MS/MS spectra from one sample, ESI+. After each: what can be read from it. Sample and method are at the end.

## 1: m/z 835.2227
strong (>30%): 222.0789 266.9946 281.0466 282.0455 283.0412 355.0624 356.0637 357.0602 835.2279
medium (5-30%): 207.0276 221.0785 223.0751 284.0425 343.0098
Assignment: Reads as siloxane background ion. Eluted at 922 s. CE 15.

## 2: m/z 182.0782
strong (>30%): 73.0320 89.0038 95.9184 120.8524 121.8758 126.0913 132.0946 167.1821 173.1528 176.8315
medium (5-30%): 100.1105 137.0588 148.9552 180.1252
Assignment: No confident formula. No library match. Eluted at 904 s. CE 15.

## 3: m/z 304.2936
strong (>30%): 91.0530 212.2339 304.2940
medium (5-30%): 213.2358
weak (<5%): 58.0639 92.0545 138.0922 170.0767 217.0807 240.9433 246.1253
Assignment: Formula candidates: C16H38N3O2+, score 0.27. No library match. Eluted at 891 s. CE 15.

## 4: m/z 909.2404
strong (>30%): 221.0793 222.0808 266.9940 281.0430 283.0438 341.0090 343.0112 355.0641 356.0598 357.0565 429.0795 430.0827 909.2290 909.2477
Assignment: Reads as siloxane background ion. This scan alone may not settle the call. Eluted at 927 s. CE 15.

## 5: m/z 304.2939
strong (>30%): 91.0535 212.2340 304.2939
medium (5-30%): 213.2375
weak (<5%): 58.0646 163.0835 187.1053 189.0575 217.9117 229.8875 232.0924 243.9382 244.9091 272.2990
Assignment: Fragments with one fitting formula: 58.0646 C3H8N+. Formula candidates: C16H38N3O2+, score 0.17. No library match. Eluted at 871 s. CE 15.

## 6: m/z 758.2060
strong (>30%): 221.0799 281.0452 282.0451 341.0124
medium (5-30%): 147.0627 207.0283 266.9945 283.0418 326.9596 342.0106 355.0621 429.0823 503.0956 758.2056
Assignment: Formula candidates: C39H36NO15+, score 0.14; C33H41ClNO17+, score 0.11. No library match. Eluted at 929 s. CE 15.

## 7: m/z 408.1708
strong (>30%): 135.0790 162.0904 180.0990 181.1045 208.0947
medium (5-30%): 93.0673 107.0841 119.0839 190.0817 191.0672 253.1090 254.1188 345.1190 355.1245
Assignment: No confident formula. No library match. Eluted at 874 s. CE 15.

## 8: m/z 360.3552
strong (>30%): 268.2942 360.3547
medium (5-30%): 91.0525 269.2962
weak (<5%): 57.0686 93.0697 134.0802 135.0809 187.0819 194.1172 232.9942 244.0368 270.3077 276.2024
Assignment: Fragments with one fitting formula: 134.0802 C5H12NO3+, 57.0686 C4H9+. No confident formula. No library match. Eluted at 914 s. CE 15.

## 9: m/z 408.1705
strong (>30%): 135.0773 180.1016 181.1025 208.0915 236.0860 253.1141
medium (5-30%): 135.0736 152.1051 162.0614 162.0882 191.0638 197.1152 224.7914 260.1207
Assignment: No confident formula. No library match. Eluted at 884 s. CE 15.

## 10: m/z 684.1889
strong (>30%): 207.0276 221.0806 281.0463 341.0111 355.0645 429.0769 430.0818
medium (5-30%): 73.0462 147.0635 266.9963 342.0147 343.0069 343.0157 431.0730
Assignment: Reads as siloxane background ion. Eluted at 930 s. CE 15.

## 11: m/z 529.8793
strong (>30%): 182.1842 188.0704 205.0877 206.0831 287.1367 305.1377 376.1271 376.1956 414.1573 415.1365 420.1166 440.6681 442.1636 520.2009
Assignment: No confident formula. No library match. Eluted at 920 s. CE 15.

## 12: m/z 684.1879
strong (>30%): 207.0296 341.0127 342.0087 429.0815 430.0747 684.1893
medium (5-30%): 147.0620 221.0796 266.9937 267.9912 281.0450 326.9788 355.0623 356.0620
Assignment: Reads as siloxane background ion. Eluted at 920 s. CE 15.

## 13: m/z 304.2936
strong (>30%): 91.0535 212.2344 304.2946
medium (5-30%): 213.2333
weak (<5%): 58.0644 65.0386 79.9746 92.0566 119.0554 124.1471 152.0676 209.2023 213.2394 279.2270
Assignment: Formula candidates: C16H38N3O2+, score 0.20. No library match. Eluted at 891 s. CE 15.

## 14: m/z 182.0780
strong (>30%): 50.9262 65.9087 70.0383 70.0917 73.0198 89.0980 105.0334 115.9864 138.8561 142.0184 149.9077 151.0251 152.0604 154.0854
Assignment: No confident formula. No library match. Eluted at 871 s. CE 15.

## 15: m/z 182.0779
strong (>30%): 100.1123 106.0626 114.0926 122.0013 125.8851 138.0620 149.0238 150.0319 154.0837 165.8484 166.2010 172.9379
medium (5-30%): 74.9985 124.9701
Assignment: Precursor loses CO to 154.0837. Fragments with one fitting formula: 114.0926 C6H12NO+. No confident formula. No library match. Eluted at 892 s. CE 15.

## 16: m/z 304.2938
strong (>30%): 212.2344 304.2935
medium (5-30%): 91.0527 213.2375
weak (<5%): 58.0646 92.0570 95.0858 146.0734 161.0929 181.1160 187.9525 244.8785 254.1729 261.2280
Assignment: Fragments with one fitting formula: 58.0646 C3H8N+. Formula candidates: C16H38N3O2+, score 0.20. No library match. Eluted at 881 s. CE 15.

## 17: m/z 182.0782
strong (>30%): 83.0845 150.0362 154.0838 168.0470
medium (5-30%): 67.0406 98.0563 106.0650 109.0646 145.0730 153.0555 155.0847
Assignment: Precursor loses CO to 154.0838. Fragments with one fitting formula: 83.0845 C6H11+. No confident formula. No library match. Eluted at 905 s. CE 15.

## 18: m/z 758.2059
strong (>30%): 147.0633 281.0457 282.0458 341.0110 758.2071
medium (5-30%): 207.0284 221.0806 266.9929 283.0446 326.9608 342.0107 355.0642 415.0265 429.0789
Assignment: Formula candidates: C39H36NO15+, score 0.28. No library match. Eluted at 918 s. CE 15.

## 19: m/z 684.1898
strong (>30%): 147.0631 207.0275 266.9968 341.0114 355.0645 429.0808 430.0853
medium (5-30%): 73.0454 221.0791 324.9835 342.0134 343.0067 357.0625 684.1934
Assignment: Formula candidates: C33H34NO15+, score 0.22. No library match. Eluted at 909 s. CE 15.

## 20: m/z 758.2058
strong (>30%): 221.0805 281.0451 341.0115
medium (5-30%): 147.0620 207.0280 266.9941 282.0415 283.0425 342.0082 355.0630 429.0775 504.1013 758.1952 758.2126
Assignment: Formula candidates: C39H36NO15+, score 0.29. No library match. Eluted at 907 s. CE 15.

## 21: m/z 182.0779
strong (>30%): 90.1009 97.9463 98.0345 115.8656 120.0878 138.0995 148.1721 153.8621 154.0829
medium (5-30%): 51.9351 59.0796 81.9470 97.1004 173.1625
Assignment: Precursor loses CO to 154.0829. Fragments with one fitting formula: 90.1009 C3H12N3+. No confident formula. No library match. Eluted at 892 s. CE 15.

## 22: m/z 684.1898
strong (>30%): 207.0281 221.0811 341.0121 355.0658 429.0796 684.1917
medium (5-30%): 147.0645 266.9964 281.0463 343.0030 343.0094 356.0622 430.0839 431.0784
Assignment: Reads as siloxane background ion. Eluted at 909 s. CE 15.

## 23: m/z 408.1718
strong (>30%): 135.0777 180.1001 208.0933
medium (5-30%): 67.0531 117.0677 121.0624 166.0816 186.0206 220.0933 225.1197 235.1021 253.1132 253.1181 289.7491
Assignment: No confident formula. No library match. Eluted at 906 s. CE 15.

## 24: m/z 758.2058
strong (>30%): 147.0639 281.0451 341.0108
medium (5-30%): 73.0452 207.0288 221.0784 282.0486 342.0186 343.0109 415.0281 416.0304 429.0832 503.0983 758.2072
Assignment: No confident formula. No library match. Eluted at 907 s. CE 15.

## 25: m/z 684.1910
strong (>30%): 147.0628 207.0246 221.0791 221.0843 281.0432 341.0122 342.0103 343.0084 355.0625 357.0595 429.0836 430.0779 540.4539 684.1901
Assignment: Formula candidates: C33H34NO15+, score 0.25; C37H35NO10P+, score 0.21; C34H38NO10S2+, score 0.08. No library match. Eluted at 899 s. CE 15.

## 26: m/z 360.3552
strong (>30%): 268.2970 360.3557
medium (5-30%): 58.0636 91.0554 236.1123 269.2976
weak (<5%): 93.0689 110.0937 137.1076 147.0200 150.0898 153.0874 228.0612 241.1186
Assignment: Fragments with one fitting formula: 137.1076 C8H13N2+, 58.0636 C3H8N+. No confident formula. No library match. Eluted at 873 s. CE 15.

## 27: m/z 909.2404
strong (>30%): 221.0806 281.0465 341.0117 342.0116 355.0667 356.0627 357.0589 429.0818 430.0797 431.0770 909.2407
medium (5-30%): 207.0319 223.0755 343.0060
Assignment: Reads as siloxane background ion. This scan alone may not settle the call. Eluted at 926 s. CE 15.

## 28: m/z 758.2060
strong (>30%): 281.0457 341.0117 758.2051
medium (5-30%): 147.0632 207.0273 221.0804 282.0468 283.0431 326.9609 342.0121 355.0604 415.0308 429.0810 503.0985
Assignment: Formula candidates: C39H36NO15+, score 0.12; C33H41ClNO17+, score 0.11. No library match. Eluted at 927 s. CE 15.

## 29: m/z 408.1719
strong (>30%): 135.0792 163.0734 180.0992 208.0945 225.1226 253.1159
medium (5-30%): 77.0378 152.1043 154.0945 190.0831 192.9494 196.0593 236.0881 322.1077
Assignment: No confident formula. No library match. Eluted at 894 s. CE 15.

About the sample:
Mass spectrometer: Waters SYNAPT G2-S
